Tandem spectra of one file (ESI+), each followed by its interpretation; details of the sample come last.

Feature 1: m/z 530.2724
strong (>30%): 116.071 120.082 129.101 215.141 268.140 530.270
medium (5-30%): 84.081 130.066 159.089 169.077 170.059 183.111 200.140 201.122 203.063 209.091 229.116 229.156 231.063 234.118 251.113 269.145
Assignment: Low-mass fragments fit 130.066 C9H8N+, 116.071 C5H10NO2+, 84.081 C5H10N+. Commonly read as 130.066 (indole methylene), 84.081 (lysine or pipecolate immonium), though other structures fit. No confident formula. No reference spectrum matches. It comes off at 196 s.

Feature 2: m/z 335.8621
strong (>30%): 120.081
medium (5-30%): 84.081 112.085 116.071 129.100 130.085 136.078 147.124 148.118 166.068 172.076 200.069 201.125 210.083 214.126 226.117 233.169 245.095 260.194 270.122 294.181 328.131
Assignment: Low-mass fragments fit 120.081 C8H10N+, 116.071 C5H10NO2+, 84.081 C5H10N+. Commonly read as 120.081 (phenylalanine immonium), 84.081 (lysine or pipecolate immonium), though other structures fit. No confident formula. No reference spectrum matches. It comes off at 198 s.

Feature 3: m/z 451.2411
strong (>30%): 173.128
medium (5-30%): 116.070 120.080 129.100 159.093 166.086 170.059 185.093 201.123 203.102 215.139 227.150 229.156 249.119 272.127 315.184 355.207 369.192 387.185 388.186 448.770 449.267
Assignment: Low-mass fragments fit 116.070 C5H10NO2+. No confident formula. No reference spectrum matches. It comes off at 198 s.

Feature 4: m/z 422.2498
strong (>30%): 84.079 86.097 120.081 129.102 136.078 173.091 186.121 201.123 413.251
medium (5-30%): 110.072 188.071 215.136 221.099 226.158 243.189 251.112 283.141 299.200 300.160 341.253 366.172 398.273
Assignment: Low-mass fragments fit 120.081 C8H10N+, 86.097 C5H12N+, 84.079 C5H10N+. Commonly read as 120.081 (phenylalanine immonium), 86.097 (leucine or isoleucine immonium), 84.079 (lysine or pipecolate immonium), though other structures fit. No confident formula. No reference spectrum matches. It comes off at 199 s.

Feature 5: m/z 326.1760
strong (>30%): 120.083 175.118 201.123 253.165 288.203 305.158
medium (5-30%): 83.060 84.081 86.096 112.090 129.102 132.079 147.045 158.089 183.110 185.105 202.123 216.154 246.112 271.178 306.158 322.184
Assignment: Low-mass fragments fit 86.096 C5H12N+, 84.081 C5H10N+. Commonly read as 84.081 (lysine or pipecolate immonium), though other structures fit. No confident formula. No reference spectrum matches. It comes off at 202 s.

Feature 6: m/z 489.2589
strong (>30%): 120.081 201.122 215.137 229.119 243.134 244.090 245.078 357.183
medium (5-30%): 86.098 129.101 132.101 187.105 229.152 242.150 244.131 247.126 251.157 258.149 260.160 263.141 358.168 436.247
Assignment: Low-mass fragments fit 120.081 C8H10N+. Commonly read as 120.081 (phenylalanine immonium), though other structures fit. Formula candidates: C26H37N2O7+ (score 0.14, explains 88%). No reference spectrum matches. It comes off at 202 s.

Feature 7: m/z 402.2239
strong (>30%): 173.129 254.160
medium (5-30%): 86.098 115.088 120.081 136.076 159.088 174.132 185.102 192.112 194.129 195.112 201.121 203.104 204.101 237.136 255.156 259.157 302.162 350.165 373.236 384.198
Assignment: Low-mass fragments fit 136.076 C8H10NO+, 120.081 C8H10N+. No confident formula. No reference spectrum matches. It comes off at 205 s.

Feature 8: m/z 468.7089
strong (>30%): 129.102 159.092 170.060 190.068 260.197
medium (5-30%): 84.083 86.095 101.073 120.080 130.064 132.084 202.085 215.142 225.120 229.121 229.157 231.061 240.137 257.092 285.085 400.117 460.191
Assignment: Low-mass fragments fit 120.080 C8H10N+, 86.095 C5H12N+. Commonly read as 86.095 (leucine or isoleucine immonium), though other structures fit. No confident formula. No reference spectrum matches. It comes off at 207 s.

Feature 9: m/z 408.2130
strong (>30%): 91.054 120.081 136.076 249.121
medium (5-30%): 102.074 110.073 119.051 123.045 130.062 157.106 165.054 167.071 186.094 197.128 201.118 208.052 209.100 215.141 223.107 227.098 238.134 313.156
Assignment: Low-mass fragments fit 120.081 C8H10N+, 91.054 C7H7+. Commonly read as 120.081 (phenylalanine immonium), 91.054 (benzyl or tropylium), though other structures fit. No confident formula. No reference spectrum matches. It comes off at 208 s.

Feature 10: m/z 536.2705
strong (>30%): 120.081 [C8H10N+] 136.078 159.093 [C10H11N2+] 201.087 [C8H13N2O4+] 249.122 [C13H17N2O3+]
medium (5-30%): 110.072 116.070 [C5H10NO2+] 129.064 167.081 [C8H11N2O2+] 177.102 [C10H13N2O+] 205.099 [C16H13+] 206.100 212.103 [C9H14N3O3+] 226.114 [C5H16N5O5+] 231.105 235.119 240.096 [C10H14N3O4+] 241.080 277.118 [C14H17N2O4+] 279.171 [C15H23N2O3+] 345.165 [C15H25N2O7+] 513.193
Assignment: Ion formula probably C25H38N5O8+. This ion alone may not settle the call. It comes off at 208 s.

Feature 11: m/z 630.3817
strong (>30%): 110.072 [C5H8N3+] 203.135 215.140 [C10H19N2O3+] 297.156 315.165 400.249 [C13H34N7O7+] 410.242 [C19H32N5O5+] 428.249 630.380 [C28H52N7O9+ precursor]
medium (5-30%): 86.097 [C5H12N+] 120.082 136.079 171.110 199.180 [C11H23N2O+] 202.084 269.154 298.157 314.204 316.220 [C15H30N3O4+] 382.247 [C18H32N5O4+] 383.232 500.229 [C21H34N5O9+]
Assignment: Likely formula C28H51N7O9 ([M+H]+, ion C28H52N7O9+). A better scan would help confirm this. It comes off at 208 s.

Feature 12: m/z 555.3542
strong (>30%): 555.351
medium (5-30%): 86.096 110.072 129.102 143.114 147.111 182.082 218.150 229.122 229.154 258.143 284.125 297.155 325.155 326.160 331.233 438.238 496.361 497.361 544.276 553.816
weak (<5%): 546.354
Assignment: Low-mass fragments fit 86.096 C5H12N+. Commonly read as 86.096 (leucine or isoleucine immonium), though other structures fit. No confident formula. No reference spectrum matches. It comes off at 209 s.

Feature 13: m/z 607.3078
strong (>30%): 120.079 [C8H10N+] 157.132 173.091 [C7H13N2O3+] 177.100 185.130 [C9H17N2O2+] 197.128 [C10H17N2O2+] 201.088 201.121 205.096 [C11H13N2O2+] 215.142 [C15H19O+] 242.149 [C11H20N3O3+] 263.138 [C14H19N2O3+] 277.116 605.305
medium (5-30%): 129.102 [C6H13N2O+] 187.103 215.087 243.130 [C6H19N4O6+] 249.120 [C8H17N4O5+] 334.141 [C16H20N3O5+] 361.220 604.305
Assignment: Likely formula C28H42N6O9 ([M+H]+, ion C28H43N6O9+). It comes off at 210 s.

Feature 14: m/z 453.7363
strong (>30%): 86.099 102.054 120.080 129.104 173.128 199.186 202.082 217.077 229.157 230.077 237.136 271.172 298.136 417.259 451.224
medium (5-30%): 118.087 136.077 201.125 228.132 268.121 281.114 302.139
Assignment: Low-mass fragments fit 118.087 C5H12NO2+, 102.054 C4H8NO2+. No confident formula. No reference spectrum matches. It comes off at 210 s.

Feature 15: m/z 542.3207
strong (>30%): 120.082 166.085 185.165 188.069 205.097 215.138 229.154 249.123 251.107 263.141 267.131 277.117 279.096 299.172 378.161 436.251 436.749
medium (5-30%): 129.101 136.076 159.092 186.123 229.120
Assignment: Low-mass fragments fit 136.076 C8H10NO+. Commonly read as 136.076 (tyrosine immonium), though other structures fit. No confident formula. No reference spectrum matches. It comes off at 211 s.

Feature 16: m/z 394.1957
strong (>30%): 120.079 [C8H10N+] 130.063 [C9H8N+]
medium (5-30%): 88.037 99.058 110.073 114.103 [C5H12N3+] 129.107 136.078 142.084 155.121 166.085 [C9H12NO2+] 175.086 [C10H11N2O+] 184.102 190.079 201.122 [C9H17N2O3+] 202.122 [C13H16NO+] 235.109 [C17H15O+] 241.127 264.082 266.018 269.700 279.267
Assignment: Ion formula probably C19H28N3O6+. A better scan would help confirm this. It comes off at 211 s.
Candidates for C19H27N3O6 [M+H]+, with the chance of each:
Asp-Leu-Phe, CC(C)CC(NC(=O)C(N)CC(=O)O)C(=O)NC(Cc1ccccc1)C(=O)O: 0.09
Asp-Phe-Leu, CC(C)CC(NC(=O)C(Cc1ccccc1)NC(=O)C(N)CC(=O)O)C(=O)O: 0.07
Asp-Phe-Ile, CCC(C)C(NC(=O)C(Cc1ccccc1)NC(=O)C(N)CC(=O)O)C(=O)O: 0.05
Leu-Phe-Asp, CC(C)CC(N)C(=O)NC(Cc1ccccc1)C(=O)NC(CC(=O)O)C(=O)O: 0.05
Asp-Ile-Phe, CCC(C)C(NC(=O)C(N)CC(=O)O)C(=O)NC(Cc1ccccc1)C(=O)O: 0.04
other: 0.70

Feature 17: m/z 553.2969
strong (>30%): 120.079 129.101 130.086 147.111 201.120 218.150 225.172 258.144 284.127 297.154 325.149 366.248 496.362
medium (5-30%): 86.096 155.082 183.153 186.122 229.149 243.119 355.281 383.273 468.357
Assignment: Low-mass fragments fit 86.096 C5H12N+. Commonly read as 86.096 (leucine or isoleucine immonium), though other structures fit. No confident formula. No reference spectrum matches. It comes off at 212 s.

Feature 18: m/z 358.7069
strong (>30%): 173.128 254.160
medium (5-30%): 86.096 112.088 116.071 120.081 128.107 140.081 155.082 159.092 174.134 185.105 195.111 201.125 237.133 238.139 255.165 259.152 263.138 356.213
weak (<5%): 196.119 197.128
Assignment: Low-mass fragments fit 120.081 C8H10N+, 116.071 C5H10NO2+, 86.096 C5H12N+. No confident formula. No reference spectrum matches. It comes off at 213 s.

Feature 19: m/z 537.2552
strong (>30%): 120.081 [C8H10N+] 146.060 [C9H8NO+] 183.148 [C10H19N2O+] 188.071 [C11H10NO2+] 231.100 235.119 [C11H15N4O2+] 241.080 [C10H13N2O5+] 259.093 [C10H15N2O6+] 345.163
medium (5-30%): 86.099 129.101 [C6H13N2O+] 136.076 [C8H10NO+] 159.093 166.085 215.140 [C10H19N2O3+] 229.120 260.094 263.136 279.177 363.190 474.206 535.228
Assignment: Ion formula probably C25H37N4O9+. A better scan would help confirm this. It comes off at 213 s.

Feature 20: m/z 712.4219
strong (>30%): 284.125 397.205 486.254 487.260
medium (5-30%): 86.099 120.082 285.123 [C16H17N2O3+] 369.211 370.214 373.131 398.210 510.291 623.370 [C30H51N6O8+ (C3H7NO2 lost)] 712.430 [C33H58N7O10+ precursor]
weak (<5%): 155.081 [C7H11N2O2+] 207.118 215.138 229.129 [C9H17N4O3+] 230.117 [C14H16NO2+] 243.130 [C6H19N4O6+] 488.254 709.426
Assignment: Likely formula C33H57N7O10 ([M+H]+, ion C33H58N7O10+). It comes off at 214 s.

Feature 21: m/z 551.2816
strong (>30%): 201.123 [C9H17N2O3+] 215.140 [C10H19N2O3+] 229.120 306.144 [C15H20N3O4+]
medium (5-30%): 115.084 157.094 166.086 [C9H12NO2+] 182.085 185.162 217.133 [C13H17N2O+] 226.118 [C10H16N3O3+] 230.118 [C14H16NO2+] 235.111 [C17H15O+] 238.156 [C12H20N3O2+] 255.099 307.142 [C14H19N4O4+] 323.169 324.154 [C15H22N3O5+] 369.172 [C11H25N6O8+] 386.204 534.254 [C25H36N5O8+ (NH3 lost)] 548.273
Assignment: Ion formula probably C25H39N6O8+. It comes off at 215 s.

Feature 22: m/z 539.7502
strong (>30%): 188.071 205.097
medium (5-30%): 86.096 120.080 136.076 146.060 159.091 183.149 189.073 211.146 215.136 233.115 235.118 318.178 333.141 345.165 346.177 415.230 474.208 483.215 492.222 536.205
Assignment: Low-mass fragments fit 120.080 C8H10N+, 86.096 C5H12N+. No confident formula. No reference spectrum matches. It comes off at 216 s.

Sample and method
Organism: Homo sapiens
Instrument: maXis
Material: sputum
Method: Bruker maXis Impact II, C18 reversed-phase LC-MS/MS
Extract: ethyl acetate and methanol
Clinical group: cystic fibrosis
Study: Longitudinal CF Sputum Samples
Tags: Cystic Fibrosis
Accession: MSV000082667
